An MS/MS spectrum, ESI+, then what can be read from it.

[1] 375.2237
above 33% of base peak:
86.095 [C5H12N+] 129.102 [C6H13N2O+] 143.117 [C7H15N2O+] 171.114 [C8H15N2O2+] 199.180 [C11H23N2O+]
8-33%:
84.081 [C5H10N+] 99.058 120.079 130.049 [C5H8NO3+] 148.061 [C5H10NO4+] 157.097 [C7H13N2O2+] 187.111 [C13H15O+] 197.129 [C10H17N2O2+] 205.118 [C8H17N2O4+] 217.142 233.127 244.129 [C10H18N3O4+] 261.142 [C11H21N2O5+]
Which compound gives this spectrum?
C16H31N4O6+; most likely C16H30N4O6 as [M+H]+. No structure assigned. This scan alone may not settle the call. Confidence 0.71. Elutes at 2.3 min.

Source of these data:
Source given for the study: environmental samples
MS platform: maXis
Preparation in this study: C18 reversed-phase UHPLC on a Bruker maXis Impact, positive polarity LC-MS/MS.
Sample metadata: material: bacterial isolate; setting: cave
Study: Cave Bacteria Metabolic Profiling
Accession: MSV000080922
